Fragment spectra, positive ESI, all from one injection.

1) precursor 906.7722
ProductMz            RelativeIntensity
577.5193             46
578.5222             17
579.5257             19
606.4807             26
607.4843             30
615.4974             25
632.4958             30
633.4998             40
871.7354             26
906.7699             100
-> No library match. No formula scored well. Mass differences fit H2O + NH3 to 871.7354. RT 9.0 min.

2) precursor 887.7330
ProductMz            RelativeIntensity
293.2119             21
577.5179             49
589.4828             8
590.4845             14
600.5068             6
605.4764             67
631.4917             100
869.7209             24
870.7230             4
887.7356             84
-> Tentative composition C55H99O8+. This ion alone may not settle the call. RT 9.0 min.
Peak formulas, by exact mass: 887.7356 = C55H99O8+ precursor | 869.7209 = C55H97O7+ loss of H2O | 631.4917 = C39H67O6+ | 605.4764 = C37H65O6+ | 589.4828 = C37H65O5+ | 577.5179 = C37H69O4+ | 293.2119 = C18H29O3+

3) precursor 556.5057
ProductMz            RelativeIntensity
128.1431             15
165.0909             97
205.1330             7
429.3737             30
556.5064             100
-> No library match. Formula candidates: C37H66NO2+ (83% of fragment height). Small ions: 128.1431 C8H18N+. RT 9.0 min.

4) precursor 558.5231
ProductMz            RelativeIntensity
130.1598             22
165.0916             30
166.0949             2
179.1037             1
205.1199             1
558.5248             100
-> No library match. Formula candidates: C37H68NO2+ (78% of fragment height). Top candidate: [M+H]+ of C37H67NO2. Assuming C37H68NO2+: main product ions: 165.0916 C10H13O2+, 130.1598 C8H20N+. RT 9.0 min.

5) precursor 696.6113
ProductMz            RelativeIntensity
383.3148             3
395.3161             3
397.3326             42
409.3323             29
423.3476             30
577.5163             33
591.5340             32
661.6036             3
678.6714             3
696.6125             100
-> Ion C42H82NO6+, likely [M+NH4]+ of C42H78O6; structure open. Likely class: Glycerolipids. RT 9.0 min.
Peak formulas, by exact mass: 696.6125 = C42H82NO6+ precursor | 591.5340 = C38H71O4+ | 423.3476 = C26H47O4+ | 409.3323 = C25H45O4+ | 397.3326 = C24H45O4+ | 395.3161 = C24H43O4+ | 383.3148 = C23H43O4+

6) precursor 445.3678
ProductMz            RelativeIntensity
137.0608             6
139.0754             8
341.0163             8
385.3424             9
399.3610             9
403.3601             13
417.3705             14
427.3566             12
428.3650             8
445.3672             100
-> The ion is C29H49O3+. RT 9.1 min.

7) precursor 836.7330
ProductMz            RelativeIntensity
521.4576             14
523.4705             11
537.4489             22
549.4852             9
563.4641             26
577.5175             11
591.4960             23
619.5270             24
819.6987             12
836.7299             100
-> The ion is C51H98NO7+. Likely class: Glycerolipids. RT 9.1 min.
Peak formulas, by exact mass: 836.7299 = C51H98NO7+ precursor | 619.5270 = C39H71O5+ | 591.4960 = C37H67O5+ | 577.5175 = C37H69O4+ | 523.4705 = C33H63O4+ | 521.4576 = C33H61O4+

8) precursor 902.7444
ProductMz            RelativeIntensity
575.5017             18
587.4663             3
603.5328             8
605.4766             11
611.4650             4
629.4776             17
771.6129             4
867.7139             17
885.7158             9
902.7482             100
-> Tentative composition C55H100NO8+. RT 9.1 min.
Peak formulas, by exact mass: 902.7482 = C55H100NO8+ precursor | 885.7158 = C55H97O8+ loss of NH3 | 771.6129 = C48H83O7+ | 629.4776 = C39H65O6+ | 605.4766 = C37H65O6+ | 603.5328 = C39H71O4+ | 587.4663 = C37H63O5+ | 575.5017 = C37H67O4+

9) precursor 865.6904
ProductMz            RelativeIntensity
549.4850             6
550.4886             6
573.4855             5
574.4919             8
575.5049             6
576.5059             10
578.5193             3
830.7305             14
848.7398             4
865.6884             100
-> Tentative composition C53H94NaO7+. This ion alone may not settle the call. RT 9.2 min.

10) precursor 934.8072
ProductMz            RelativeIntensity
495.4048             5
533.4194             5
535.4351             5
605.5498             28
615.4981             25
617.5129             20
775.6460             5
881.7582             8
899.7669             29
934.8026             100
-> Tentative composition C57H108NO8+. RT 9.2 min.
Peak formulas, by exact mass: 934.8026 = C57H108NO8+ precursor | 899.7669 = C57H103O7+ loss of H2O + NH3 | 881.7582 = C57H101O6+ loss of 2 H2O + NH3 | 775.6460 = C48H87O7+ | 617.5129 = C39H69O5+ | 605.5498 = C39H73O4+ | 535.4351 = C33H59O5+ | 533.4194 = C33H57O5+ | 495.4048 = C30H55O5+

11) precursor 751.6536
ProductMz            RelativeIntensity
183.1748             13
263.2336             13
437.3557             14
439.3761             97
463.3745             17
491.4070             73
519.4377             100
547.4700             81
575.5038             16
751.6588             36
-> Tentative composition C45H87N2O6+. This ion alone may not settle the call. RT 9.2 min.
Peak formulas, by exact mass: 751.6588 = C45H87N2O6+ precursor | 575.5038 = C37H67O4+ | 519.4377 = C28H59N2O6+ | 491.4070 = C26H55N2O6+ | 463.3745 = C24H51N2O6+ | 263.2336 = C13H31N2O3+ | 183.1748 = C12H23O+

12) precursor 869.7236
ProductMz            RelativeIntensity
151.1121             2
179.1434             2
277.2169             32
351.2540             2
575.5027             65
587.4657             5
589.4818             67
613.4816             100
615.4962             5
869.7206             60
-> Tentative composition C55H97O7+. RT 9.2 min.
Peak formulas, by exact mass: 869.7206 = C55H97O7+ precursor | 615.4962 = C39H67O5+ | 613.4816 = C39H65O5+ | 589.4818 = C37H65O5+ | 587.4657 = C37H63O5+ | 575.5027 = C37H67O4+ | 277.2169 = C18H29O2+

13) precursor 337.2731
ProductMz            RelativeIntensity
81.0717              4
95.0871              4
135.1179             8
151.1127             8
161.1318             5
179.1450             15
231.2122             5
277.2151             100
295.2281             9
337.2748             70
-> Probably FA 21:3;O, C21H36O3, as [M+H]+. RT 9.2 min.
Peak formulas, by exact mass: 337.2748 = C21H37O3+ precursor | 295.2281 = C18H31O3+ loss of C3H6 | 277.2151 = C18H29O2+ loss of C3H8O | 231.2122 = C17H27+ | 161.1318 = C12H17+ | 151.1127 = C10H15O+ | 135.1179 = C10H15+

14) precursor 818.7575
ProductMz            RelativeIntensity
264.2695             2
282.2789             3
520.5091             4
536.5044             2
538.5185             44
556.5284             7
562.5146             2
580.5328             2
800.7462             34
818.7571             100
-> Ion C52H100NO5+, likely [M+H]+ of C52H99NO5; structure open. Likely class: Fatty Acyls. RT 9.3 min.
Peak formulas, by exact mass: 818.7571 = C52H100NO5+ precursor | 800.7462 = C52H98NO4+ loss of H2O | 580.5328 = C36H70NO4+ | 556.5284 = C34H70NO4+ | 538.5185 = C34H68NO3+ | 536.5044 = C34H66NO3+ | 520.5091 = C34H66NO2+ | 282.2789 = C18H36NO+ | 264.2695 = C18H34N+
Possible structures for C52H99NO5 [M+H]+ (probability): CCCCCC=CCC=CCCCCCCCC(=O)OCCCCCCCCCCCCCCCCCC(=O)NC(CO)C(O)CCCCCCCCCCCCC 0.10 | CCCCCC=CC=CCCCCCCCCC(=O)OC(CCCCCCCCCCCCCCC)CC(=O)NC(CO)C(O)CCCCCCCCCCCCC 0.07 | CCCCCC=CCC=CCCCCCCCC(=O)OCCCCCCCCCCCCC(=O)NC(CO)C(O)CCCCCCCCCCCCCCCCCC 0.03 | CCCCCC=CCC=CCCCCCCCC(=O)OCCCCCCCCCCCCCCC(=O)NC(CO)C(O)CCCCCCCCCCCCCCCC 0.03 | none of these 0.77

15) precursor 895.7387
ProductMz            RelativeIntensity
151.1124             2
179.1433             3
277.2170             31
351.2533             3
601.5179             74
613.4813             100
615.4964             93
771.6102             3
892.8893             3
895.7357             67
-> Tentative composition C55H100NaO7+. RT 9.3 min.
Peak formulas, by exact mass: 895.7357 = C55H100NaO7+ precursor | 277.2170 = C18H29O2+

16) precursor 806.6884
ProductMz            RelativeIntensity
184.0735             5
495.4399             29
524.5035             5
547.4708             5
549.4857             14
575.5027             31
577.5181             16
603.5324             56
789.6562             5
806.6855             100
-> Tentative composition C49H92NO7+. RT 9.3 min.
Peak formulas, by exact mass: 806.6855 = C49H92NO7+ precursor | 603.5324 = C39H71O4+ | 577.5181 = C37H69O4+ | 575.5027 = C37H67O4+ | 549.4857 = C35H65O4+ | 547.4708 = C35H63O4+ | 524.5035 = C33H66NO3+ | 495.4399 = C31H59O4+

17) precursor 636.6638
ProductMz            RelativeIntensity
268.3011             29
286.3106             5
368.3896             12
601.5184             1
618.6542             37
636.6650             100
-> [M+H]+ of C42H85NO2; a weak lead is N-[(2S,3R)-3-hydroxyoctadecan-2-yl]tetracosanamide, CCCCCCCCCCCCCCCCCCCCCCCC(=O)NC(C)C(O)CCCCCCCCCCCCCCC or something close to it. RT 9.3 min.
Peak formulas, by exact mass: 636.6650 = C42H86NO2+ precursor | 618.6542 = C42H84NO+ loss of H2O | 368.3896 = C24H50NO+ | 286.3106 = C18H40NO+ | 268.3011 = C18H38N+
Possible structures for C42H85NO2 [M+H]+ (probability): N-[(2S,3R)-3-hydroxyoctadecan-2-yl]tetracosanamide, CCCCCCCCCCCCCCCCCCCCCCCC(=O)NC(C)C(O)CCCCCCCCCCCCCCC 0.53 | N-(1-hydroxyoctadecan-2-yl)tetracosanamide, CCCCCCCCCCCCCCCCCCCCCCCC(=O)NC(CO)CCCCCCCCCCCCCCCC 0.05 | none of these 0.42

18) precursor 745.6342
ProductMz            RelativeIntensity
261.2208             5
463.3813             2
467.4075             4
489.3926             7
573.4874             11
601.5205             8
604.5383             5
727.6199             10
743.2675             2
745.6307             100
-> Ion C47H85O6+, likely [M+H]+ of C47H84O6; structure open. RT 9.3 min.
Peak formulas, by exact mass: 745.6307 = C47H85O6+ precursor | 601.5205 = C39H69O4+ | 573.4874 = C37H65O4+ | 489.3926 = C31H53O4+ | 463.3813 = C29H51O4+ | 261.2208 = C18H29O+

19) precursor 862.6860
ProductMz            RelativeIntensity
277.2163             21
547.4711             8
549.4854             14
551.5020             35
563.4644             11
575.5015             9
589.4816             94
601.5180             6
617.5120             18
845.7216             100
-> The ion is C55H92NO6+. RT 9.4 min.
Peak formulas, by exact mass: 617.5120 = C39H69O5+ | 601.5180 = C39H69O4+ | 589.4816 = C37H65O5+ | 575.5015 = C37H67O4+ | 551.5020 = C35H67O4+ | 547.4711 = C35H63O4+ | 277.2163 = C18H29O2+

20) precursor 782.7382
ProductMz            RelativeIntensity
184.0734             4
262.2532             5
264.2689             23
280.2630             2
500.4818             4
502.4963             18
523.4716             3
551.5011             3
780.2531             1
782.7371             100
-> Ion C52H96NO3+, likely [M+H]+ of C52H95NO3; structure open. RT 9.4 min.
Peak formulas, by exact mass: 782.7371 = C52H96NO3+ precursor | 502.4963 = C34H64NO+ | 500.4818 = C34H62NO+ | 280.2630 = C18H34NO+ | 264.2689 = C18H34N+ | 262.2532 = C18H32N+

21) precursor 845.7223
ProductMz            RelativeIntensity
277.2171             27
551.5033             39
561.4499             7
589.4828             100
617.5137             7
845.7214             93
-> Tentative composition C53H97O7+. RT 9.4 min.
Peak formulas, by exact mass: 845.7214 = C53H97O7+ precursor | 617.5137 = C39H69O5+ | 589.4828 = C37H65O5+ | 561.4499 = C35H61O5+ | 551.5033 = C35H67O4+ | 277.2171 = C18H29O2+

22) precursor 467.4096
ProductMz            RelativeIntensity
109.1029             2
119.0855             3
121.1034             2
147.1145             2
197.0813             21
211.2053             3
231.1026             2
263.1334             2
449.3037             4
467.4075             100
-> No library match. Formula candidates: C29H55O4+ (43% of fragment height). Top candidate: [M+H]+ of C29H54O4. Assuming C29H55O4+: fragment formulas: 211.2053 C14H27O+, 119.0855 C9H11+. RT 9.5 min.

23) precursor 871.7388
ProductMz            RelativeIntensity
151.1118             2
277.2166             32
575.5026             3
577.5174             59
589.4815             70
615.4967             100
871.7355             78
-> Tentative composition C55H99O7+. RT 9.5 min.
Peak formulas, by exact mass: 871.7355 = C55H99O7+ precursor | 615.4967 = C39H67O5+ | 589.4815 = C37H65O5+ | 577.5174 = C37H69O4+ | 277.2166 = C18H29O2+

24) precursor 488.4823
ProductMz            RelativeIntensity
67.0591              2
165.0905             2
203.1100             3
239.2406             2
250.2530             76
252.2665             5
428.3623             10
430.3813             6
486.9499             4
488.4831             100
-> Probably Cer 33:1;O2, C33H65NO3, as [M+H-2H2O]+. RT 9.5 min.
Peak formulas, by exact mass: 488.4831 = C33H62NO+ precursor | 250.2530 = C17H32N+

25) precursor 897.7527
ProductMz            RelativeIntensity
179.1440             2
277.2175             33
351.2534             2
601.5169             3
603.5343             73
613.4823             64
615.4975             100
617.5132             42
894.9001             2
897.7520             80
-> Tentative composition C57H101O7+. This ion alone may not settle the call. RT 9.5 min.
Peak formulas, by exact mass: 897.7520 = C57H101O7+ precursor | 617.5132 = C39H69O5+ | 615.4975 = C39H67O5+ | 613.4823 = C39H65O5+ | 603.5343 = C39H71O4+ | 277.2175 = C18H29O2+

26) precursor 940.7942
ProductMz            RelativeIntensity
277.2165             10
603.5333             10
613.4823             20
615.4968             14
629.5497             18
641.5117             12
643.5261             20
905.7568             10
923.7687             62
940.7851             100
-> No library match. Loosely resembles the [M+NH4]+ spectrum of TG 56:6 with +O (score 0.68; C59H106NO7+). No formula scored well. Mass differences fit NH3 to 923.7687, H2O + NH3 to 905.7568. RT 9.5 min.

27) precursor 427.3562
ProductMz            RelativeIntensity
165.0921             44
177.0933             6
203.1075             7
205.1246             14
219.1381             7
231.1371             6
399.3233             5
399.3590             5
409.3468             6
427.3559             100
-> Ion C29H47O2+, likely [M+H]+ of C29H46O2; structure open. Likely class: Prenol lipids. RT 9.5 min.
Peak formulas, by exact mass: 427.3559 = C29H47O2+ precursor | 409.3468 = C29H45O+ loss of H2O | 231.1371 = C15H19O2+ | 219.1381 = C14H19O2+ | 203.1075 = C13H15O2+ | 165.0921 = C10H13O2+
Possible structures for C29H46O2 [M+H]+ (probability): CC(C)=CCCC(C)=CCCC(C)CCCC1(C)CCc2c(C)c(O)c(C)c(C)c2O1 0.39 | Cc1c(C)c2c(c(C)c1O)CCC(C)(CCCC(C)CC=CC(C)C=CCC(C)C)O2 0.10 | C=CC(C(C)CCC=C(C)CCCC(C)C)C1(C)CCc2c(C)c(O)c(C)c(C)c2O1 0.07 | none of these 0.44

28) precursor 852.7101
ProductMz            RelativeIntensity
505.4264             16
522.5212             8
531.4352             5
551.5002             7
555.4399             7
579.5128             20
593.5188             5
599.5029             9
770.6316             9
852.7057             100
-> Tentative composition C54H94NO6+. This scan alone may not settle the call. RT 9.6 min.
Peak formulas, by exact mass: 852.7057 = C54H94NO6+ precursor | 770.6316 = C48H84NO6+ loss of C6H10 | 599.5029 = C39H67O4+ | 593.5188 = C40H67NO2+• | 579.5128 = C40H67O2+ | 555.4399 = C36H59O4+ | 505.4264 = C32H57O4+

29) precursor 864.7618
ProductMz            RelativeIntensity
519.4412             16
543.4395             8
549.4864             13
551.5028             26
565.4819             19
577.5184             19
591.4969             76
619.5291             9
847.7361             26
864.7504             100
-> Tentative composition C53H102NO7+. RT 9.6 min.
Peak formulas, by exact mass: 847.7361 = C53H99O7+ loss of NH3 | 619.5291 = C39H71O5+ | 591.4969 = C37H67O5+ | 577.5184 = C37H69O4+ | 565.4819 = C35H65O5+ | 551.5028 = C35H67O4+ | 549.4864 = C35H65O4+ | 519.4412 = C33H59O4+

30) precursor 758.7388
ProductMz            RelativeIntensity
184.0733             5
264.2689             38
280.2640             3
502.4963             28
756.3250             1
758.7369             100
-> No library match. Formula candidates: C50H96NO3+ (82% of fragment height). Assuming C50H96NO3+: main product ions: 502.4963 C34H64NO+, 280.2640 C18H34NO+, 264.2689 C18H34N+. RT 9.6 min.

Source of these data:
Organism listed for the study: Homo sapiens/Rattus norvegicus
Method: QTOF positive mode
Dataset: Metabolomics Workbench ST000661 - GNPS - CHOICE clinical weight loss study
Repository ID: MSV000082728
